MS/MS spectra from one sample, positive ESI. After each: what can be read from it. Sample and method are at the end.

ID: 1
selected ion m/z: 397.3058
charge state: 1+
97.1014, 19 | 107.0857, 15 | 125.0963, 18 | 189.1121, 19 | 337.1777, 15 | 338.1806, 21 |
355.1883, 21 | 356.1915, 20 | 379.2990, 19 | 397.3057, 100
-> Ion formula probably C22H41N2O4+. tR 4.6 min.
Assigned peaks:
  m/z 397.3057 C22H41N2O4+ (precursor)
  m/z 189.1121 C9H17O4+
  m/z 125.0963 C8H13O+
  m/z 107.0857 C8H11+
  m/z 97.1014 C7H13+

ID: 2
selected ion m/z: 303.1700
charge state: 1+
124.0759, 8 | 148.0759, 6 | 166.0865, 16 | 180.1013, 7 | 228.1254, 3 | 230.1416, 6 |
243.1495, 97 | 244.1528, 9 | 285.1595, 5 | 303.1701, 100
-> [M+H]+ of C17H22N2O3; a weak lead is CCC1=C(C)C(=O)NC1=Cc1[nH]c(C)c(CCC(=O)O)c1C or something close to it. Class: Tetrapyrroles and derivatives. tR 4.5 min.
Structure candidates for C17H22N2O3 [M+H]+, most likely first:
  0.29 CCC1=C(C)C(=O)NC1=Cc1[nH]c(C)c(CCC(=O)O)c1C
  0.05 CCC1=C(CC)C(=Cc2[nH]cc(CCC(=O)O)c2C)NC1=O
  0.04 CCC1=C(C)C(=O)NC1=Cc1cc(C)c(CCCC(=O)O)[nH]1
  0.62 other
Assigned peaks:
  m/z 303.1701 C17H23N2O3+ (precursor)
  m/z 285.1595 C17H21N2O2+ loss of H2O
  m/z 243.1495 C15H19N2O+ loss of C2H4O2
  m/z 180.1013 C10H14NO2+
  m/z 166.0865 C9H12NO2+
  m/z 148.0759 C9H10NO+
  m/z 124.0759 C7H10NO+

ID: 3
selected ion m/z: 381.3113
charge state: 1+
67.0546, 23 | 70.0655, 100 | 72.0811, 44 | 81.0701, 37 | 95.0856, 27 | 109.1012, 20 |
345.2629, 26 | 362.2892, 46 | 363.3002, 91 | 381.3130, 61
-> Ion formula probably C22H41N2O3+. tR 4.5 min.
Assigned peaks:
  m/z 381.3130 C22H41N2O3+ (precursor)
  m/z 363.3002 C22H39N2O2+ loss of H2O
  m/z 109.1012 C8H13+
  m/z 95.0856 C7H11+
  m/z 81.0701 C6H9+
  m/z 72.0811 C4H10N+
  m/z 70.0655 C4H8N+
  m/z 67.0546 C5H7+

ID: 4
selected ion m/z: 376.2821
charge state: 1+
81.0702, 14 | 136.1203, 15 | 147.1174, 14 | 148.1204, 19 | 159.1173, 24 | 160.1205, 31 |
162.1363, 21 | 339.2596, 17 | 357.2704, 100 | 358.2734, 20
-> Ion formula probably C23H38NO3+. Much of the strong signal is not assigned to this ion. tR 4.6 min.

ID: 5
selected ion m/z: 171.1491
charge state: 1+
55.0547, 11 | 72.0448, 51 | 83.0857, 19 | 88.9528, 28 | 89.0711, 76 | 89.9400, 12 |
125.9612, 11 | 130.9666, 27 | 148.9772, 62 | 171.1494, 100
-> Ion formula C9H19N2O+; adduct and structure open. tR 4.4 min.

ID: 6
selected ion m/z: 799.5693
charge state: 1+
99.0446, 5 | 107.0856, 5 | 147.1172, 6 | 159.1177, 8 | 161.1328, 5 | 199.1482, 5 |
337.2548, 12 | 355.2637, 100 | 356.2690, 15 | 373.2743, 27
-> By mass alone: 161.1328 C12H17+, 147.1172 C11H15+. Formula: undetermined. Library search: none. tR 4.5 min.

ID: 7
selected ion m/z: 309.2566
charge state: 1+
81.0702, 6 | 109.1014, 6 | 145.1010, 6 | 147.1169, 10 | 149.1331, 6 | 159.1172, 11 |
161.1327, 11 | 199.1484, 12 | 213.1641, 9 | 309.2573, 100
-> Ion formula probably C23H33+. Another ion of the same compound would help confirm this. tR 4.5 min.
Assigned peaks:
  m/z 309.2573 C23H33+ (precursor)
  m/z 213.1641 C16H21+ loss of C7H12
  m/z 199.1484 C15H19+
  m/z 161.1327 C12H17+
  m/z 159.1172 C12H15+
  m/z 149.1331 C11H17+
  m/z 147.1169 C11H15+
  m/z 145.1010 C11H13+
  m/z 109.1014 C8H13+
  m/z 81.0702 C6H9+

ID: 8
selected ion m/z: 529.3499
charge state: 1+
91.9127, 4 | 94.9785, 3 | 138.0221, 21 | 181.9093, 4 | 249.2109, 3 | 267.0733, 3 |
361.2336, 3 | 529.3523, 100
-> Ion formula C30H50NaO6+; adduct and structure open. A better scan would help confirm this. tR 4.4 min.

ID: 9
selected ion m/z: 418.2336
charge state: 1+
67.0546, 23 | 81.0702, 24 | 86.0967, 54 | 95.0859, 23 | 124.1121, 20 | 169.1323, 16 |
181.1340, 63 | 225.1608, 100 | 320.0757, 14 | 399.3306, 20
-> By mass alone: 124.1121 C8H14N+, 95.0859 C7H11+, 86.0967 C5H12N+, 81.0702 C6H9+, 67.0546 C5H7+. Possible markers: 86.0967 (leucine or isoleucine immonium). Tentative formulas, best first: C22H32N3O5+ (69% of fragment height). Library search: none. tR 4.3 min.

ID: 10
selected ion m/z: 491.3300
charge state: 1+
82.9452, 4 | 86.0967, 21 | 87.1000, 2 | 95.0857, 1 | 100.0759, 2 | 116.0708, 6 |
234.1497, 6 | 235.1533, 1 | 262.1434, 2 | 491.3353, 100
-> By mass alone: 116.0708 C5H10NO2+, 100.0759 C5H10NO+, 95.0857 C7H11+, 86.0967 C5H12N+. Possible markers: 86.0967 (leucine or isoleucine immonium). Tentative formulas, best first: C28H47N2O3S+ (74% of fragment height). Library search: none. tR 4.5 min.

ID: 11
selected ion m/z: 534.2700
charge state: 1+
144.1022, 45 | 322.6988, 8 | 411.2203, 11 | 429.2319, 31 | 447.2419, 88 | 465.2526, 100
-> By mass alone: 144.1022 C7H14NO2+. Tentative formulas, best first: C23H45NNaO9S+ (93% of fragment height). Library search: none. tR 4.5 min.

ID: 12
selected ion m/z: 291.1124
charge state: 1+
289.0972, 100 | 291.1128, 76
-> Ion formula probably C18H15N2O2+. A better scan would help confirm this. tR 4.4 min.

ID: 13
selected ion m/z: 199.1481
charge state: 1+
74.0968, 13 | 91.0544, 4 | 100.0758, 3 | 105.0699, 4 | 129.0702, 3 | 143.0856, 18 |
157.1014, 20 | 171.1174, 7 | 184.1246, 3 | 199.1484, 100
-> Ion formula probably C15H19+. tR 4.5 min.
Assigned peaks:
  m/z 199.1484 C15H19+ (precursor)
  m/z 184.1246 C14H16+•
  m/z 171.1174 C13H15+ loss of C2H4
  m/z 157.1014 C12H13+ loss of C3H6
  m/z 143.0856 C11H11+ loss of C4H8
  m/z 129.0702 C10H9+ loss of C5H10
  m/z 105.0699 C8H9+ loss of C7H10
  m/z 91.0544 C7H7+

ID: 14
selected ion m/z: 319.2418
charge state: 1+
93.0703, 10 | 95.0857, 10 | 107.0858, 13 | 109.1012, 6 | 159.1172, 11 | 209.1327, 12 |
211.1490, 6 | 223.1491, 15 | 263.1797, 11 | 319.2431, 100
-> Ion formula probably C24H31+. Another ion of the same compound would help confirm this. tR 4.4 min.
Assigned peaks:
  m/z 319.2431 C24H31+ (precursor)
  m/z 263.1797 C20H23+ loss of C4H8
  m/z 223.1491 C17H19+ loss of C7H12
  m/z 211.1490 C16H19+
  m/z 209.1327 C16H17+
  m/z 159.1172 C12H15+
  m/z 109.1012 C8H13+
  m/z 107.0858 C8H11+
  m/z 95.0857 C7H11+
  m/z 93.0703 C7H9+

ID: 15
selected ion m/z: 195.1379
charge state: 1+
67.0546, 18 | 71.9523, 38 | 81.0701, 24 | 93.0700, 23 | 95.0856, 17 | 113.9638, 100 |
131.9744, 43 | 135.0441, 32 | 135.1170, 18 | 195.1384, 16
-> Ion formula probably C12H19O2+. Much of the strong signal is not assigned to this ion. tR 4.4 min.

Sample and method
Organism or sample type: Rattus norvegicus
Mass spectrometer: Q Exactive
Study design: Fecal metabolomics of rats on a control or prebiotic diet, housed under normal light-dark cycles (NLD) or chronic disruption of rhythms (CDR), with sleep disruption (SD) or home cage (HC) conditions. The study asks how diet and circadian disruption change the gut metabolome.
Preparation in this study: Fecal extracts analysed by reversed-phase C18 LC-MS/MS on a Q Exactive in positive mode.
Treatment: control diet
Material: feces
Dataset: ONR Primary - Rat - fecal
Keywords: ONR, Stool, metabolomics, sleep, GNPS
Repository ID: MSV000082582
